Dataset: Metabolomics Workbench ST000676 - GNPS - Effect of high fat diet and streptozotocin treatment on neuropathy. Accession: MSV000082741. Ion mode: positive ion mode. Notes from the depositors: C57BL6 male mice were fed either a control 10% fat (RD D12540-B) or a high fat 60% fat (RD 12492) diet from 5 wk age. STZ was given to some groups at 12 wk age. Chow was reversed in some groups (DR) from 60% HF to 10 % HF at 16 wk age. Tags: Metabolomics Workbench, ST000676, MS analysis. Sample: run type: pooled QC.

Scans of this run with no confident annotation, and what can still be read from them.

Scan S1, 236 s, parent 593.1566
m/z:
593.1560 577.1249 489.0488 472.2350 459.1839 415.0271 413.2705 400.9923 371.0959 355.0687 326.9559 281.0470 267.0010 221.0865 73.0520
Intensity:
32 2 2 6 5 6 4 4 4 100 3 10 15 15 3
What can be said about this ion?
Reads as siloxane background ion. Estimated probability 0.95.

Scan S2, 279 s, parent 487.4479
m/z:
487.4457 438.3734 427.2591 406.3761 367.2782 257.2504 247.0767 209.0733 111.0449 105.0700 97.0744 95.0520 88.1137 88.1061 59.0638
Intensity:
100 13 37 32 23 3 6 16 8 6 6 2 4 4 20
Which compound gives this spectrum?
Low-mass fragments fit 111.0449 C6H7O2+, 105.0700 C8H9+. No confident formula. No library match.

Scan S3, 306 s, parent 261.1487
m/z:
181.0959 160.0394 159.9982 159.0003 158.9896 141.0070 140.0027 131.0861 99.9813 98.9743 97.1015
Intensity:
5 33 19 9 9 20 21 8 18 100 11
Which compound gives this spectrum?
Low-mass fragments fit 131.0861 C10H11+, 97.1015 C7H13+. No confident formula. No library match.

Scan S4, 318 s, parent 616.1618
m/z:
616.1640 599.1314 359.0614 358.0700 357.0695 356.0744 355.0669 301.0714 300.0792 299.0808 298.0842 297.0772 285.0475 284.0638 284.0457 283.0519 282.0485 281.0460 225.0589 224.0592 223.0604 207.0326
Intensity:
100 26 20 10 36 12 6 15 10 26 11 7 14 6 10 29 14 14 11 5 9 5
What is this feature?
Tentative formulas, best first: C24H30N3O16+ 0.32. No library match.

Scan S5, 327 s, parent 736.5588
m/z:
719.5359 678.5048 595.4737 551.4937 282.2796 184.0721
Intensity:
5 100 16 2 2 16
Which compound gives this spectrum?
Tentative formulas, best first: C45H74N3O5+ 0.10. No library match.

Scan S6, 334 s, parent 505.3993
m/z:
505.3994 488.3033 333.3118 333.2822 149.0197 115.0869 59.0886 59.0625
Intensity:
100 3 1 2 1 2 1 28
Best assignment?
Tentative composition C30H53N2O4+. Another ion of the same compound would help confirm this.

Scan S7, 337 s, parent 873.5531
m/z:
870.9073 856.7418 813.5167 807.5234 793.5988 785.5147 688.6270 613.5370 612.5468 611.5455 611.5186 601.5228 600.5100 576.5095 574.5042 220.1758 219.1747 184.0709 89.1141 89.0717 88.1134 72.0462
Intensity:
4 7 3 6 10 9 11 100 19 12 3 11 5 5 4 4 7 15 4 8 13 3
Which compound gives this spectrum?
Likely formula C46H81O13P ([M+H]+, ion C46H82O13P+). Likely class: Glycerophospholipids. This scan alone may not settle the call. Estimated probability 0.81.
Peak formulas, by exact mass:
  612.5468 C41H72O3+•
  219.1747 C15H23O+

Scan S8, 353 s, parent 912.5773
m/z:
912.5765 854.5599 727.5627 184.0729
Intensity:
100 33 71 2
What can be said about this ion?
The ion is C52H83NO10P+.

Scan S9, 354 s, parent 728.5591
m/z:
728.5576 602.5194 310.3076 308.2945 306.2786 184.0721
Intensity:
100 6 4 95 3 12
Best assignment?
Likely formula C41H78NO7P ([M+H]+, ion C41H79NO7P+). Likely class: Glycerophospholipids. Estimated probability 0.81.
Peak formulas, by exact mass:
  728.5576 precursor
  308.2945 C20H38NO+
  184.0721 C5H15NO4P+
Possible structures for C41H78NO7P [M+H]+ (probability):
  CCCCCC=CCC=CCCCCCCCCOCC(O)COP(=O)(O)OCCNC(=O)CCCCCCCCCC=CCCCCCC, p=10%
  none of these, p=90%

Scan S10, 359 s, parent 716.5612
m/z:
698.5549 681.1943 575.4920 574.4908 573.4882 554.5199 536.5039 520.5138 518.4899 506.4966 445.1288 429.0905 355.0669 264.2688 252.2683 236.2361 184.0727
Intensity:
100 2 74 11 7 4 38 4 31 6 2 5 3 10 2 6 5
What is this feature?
Likely formula C40H77NO9 ([M+H]+, ion C40H78NO9+). Likely class: Sphingolipids. This scan alone may not settle the call. Estimated probability 0.85.
Peak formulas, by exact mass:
  698.5549 C40H76NO8+ loss of H2O
  573.4882 C37H65O4+
  536.5039 C34H66NO3+
  518.4899 C34H64NO2+
  264.2688 C18H34N+
  236.2361 C16H30N+

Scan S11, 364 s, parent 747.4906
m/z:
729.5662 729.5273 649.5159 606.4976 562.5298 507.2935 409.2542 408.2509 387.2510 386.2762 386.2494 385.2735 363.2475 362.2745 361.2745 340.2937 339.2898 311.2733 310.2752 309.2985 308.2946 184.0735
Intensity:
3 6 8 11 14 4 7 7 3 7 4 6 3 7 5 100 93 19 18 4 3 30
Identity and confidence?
Tentative composition C41H73NaO8P+. Another ion of the same compound would help confirm this. Estimated probability 0.82.
Peak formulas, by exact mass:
  649.5159 C41H70NaO4+ loss of H3PO4
  385.2735 C25H37O3+
  361.2745 C23H37O3+
  339.2898 C21H39O3+
  311.2733 C23H35+
  184.0735 C9H12O4+•

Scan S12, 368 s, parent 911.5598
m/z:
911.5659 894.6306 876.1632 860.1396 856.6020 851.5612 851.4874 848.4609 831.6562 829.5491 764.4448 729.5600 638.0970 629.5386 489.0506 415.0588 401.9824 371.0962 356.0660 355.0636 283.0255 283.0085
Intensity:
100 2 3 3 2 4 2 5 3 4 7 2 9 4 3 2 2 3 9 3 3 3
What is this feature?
Tentative composition C47H85NaO13P+. This scan alone may not settle the call.

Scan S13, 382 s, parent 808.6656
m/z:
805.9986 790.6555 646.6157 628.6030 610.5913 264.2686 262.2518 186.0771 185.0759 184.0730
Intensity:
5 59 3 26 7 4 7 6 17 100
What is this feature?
Losses from the precursor: H2O to 790.6555, C6H12O6 to 628.6030. No confident formula. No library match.

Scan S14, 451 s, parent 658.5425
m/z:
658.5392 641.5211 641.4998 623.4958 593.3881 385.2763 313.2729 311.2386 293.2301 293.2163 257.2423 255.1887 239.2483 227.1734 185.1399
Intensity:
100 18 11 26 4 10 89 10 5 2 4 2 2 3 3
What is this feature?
Tentative composition C41H72NO5+.
Peak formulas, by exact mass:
  658.5392 precursor
  313.2729 C19H37O3+
  293.2301 C15H33O5+

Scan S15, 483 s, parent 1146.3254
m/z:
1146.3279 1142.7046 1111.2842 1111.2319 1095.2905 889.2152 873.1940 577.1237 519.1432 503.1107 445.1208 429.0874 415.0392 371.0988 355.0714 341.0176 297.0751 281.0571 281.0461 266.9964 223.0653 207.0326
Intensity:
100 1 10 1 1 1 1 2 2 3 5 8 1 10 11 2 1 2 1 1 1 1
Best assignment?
Reads as siloxane background ion. Estimated probability 0.95.
